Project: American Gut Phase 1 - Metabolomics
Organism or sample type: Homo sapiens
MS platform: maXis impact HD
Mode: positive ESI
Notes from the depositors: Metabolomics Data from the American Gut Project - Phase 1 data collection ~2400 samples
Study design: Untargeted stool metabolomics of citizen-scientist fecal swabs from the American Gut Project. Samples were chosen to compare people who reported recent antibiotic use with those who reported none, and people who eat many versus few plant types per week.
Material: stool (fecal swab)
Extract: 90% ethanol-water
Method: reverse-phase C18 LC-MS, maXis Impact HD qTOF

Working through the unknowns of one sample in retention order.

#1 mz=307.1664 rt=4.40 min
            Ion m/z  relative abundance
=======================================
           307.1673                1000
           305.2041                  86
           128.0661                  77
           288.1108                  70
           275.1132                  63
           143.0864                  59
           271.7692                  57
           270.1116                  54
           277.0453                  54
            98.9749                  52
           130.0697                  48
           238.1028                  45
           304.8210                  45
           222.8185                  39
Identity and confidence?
Composition C19H24NaO2+; not identified further. This ion alone may not settle the call.

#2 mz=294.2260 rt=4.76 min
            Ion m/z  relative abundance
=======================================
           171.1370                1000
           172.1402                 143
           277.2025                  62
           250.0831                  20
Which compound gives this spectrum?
Composition C14H32NO5+; not identified further. Some main peaks are unassigned, so the spectrum may be mixed.

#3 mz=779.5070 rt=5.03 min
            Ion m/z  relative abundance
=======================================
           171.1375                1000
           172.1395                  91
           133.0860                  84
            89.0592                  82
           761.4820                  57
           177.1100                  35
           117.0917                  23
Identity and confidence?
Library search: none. No confident formula. By mass alone: 133.0860 C6H13O3+, 89.0592 C4H9O2+.

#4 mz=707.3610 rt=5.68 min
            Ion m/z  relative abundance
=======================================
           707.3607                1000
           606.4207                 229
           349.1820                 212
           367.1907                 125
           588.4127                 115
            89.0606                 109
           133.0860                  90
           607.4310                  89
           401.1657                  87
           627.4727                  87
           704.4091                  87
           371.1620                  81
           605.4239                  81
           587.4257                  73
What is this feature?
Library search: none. No confident formula. By mass alone: 133.0860 C6H13O3+. Commonly read as 133.0860 (polyethylene glycol unit), though other structures fit.

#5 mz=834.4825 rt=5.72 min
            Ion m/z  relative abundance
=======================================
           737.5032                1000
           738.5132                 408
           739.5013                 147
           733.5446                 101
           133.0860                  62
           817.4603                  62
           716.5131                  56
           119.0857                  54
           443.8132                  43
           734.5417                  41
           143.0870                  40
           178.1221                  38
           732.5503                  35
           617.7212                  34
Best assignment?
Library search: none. No confident formula. By mass alone: 133.0860 C6H13O3+, 119.0857 C9H11+.

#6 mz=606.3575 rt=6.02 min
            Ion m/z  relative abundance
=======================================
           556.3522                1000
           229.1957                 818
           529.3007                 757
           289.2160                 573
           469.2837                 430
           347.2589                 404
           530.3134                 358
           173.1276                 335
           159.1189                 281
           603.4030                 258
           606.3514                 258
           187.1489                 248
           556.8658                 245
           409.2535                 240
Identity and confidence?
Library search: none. No confident formula.

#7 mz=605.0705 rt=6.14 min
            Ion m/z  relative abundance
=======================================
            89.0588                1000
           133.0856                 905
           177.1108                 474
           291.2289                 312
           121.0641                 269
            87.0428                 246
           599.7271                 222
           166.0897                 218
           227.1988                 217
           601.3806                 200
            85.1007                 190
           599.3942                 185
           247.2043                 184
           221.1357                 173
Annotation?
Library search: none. No confident formula. By mass alone: 89.0588 C4H9O2+, 85.1007 C6H13+. Commonly read as 89.0588 (polyethylene glycol unit), though other structures fit.

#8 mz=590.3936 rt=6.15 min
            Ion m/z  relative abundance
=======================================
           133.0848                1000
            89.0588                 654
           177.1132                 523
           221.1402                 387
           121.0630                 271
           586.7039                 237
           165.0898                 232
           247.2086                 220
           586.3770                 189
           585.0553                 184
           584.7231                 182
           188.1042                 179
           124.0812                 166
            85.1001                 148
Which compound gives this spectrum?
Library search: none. No confident formula. By mass alone: 89.0588 C4H9O2+, 85.1001 C6H13+. Commonly read as 89.0588 (polyethylene glycol unit), though other structures fit.

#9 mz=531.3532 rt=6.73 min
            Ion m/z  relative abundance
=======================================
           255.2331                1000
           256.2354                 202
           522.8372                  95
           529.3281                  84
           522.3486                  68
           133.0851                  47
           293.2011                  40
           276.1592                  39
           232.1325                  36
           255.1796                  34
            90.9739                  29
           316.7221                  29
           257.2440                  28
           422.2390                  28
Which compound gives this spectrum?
Composition C28H51O9+; not identified further. This scan alone may not settle the call.

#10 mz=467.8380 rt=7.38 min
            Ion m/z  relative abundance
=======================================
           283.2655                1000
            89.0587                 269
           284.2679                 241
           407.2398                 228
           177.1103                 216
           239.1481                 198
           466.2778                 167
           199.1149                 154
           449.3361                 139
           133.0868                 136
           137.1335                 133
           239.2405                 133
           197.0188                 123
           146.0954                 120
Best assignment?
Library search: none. No confident formula. By mass alone: 146.0954 C10H12N+, 89.0587 C4H9O2+. Commonly read as 89.0587 (polyethylene glycol unit), though other structures fit.

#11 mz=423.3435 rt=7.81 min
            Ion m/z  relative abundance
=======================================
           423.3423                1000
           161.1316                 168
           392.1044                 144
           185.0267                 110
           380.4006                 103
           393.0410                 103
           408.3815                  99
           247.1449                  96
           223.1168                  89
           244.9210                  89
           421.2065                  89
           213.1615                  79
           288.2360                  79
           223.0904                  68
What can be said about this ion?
Composition C24H48NaO4+; not identified further. This ion alone may not settle the call.
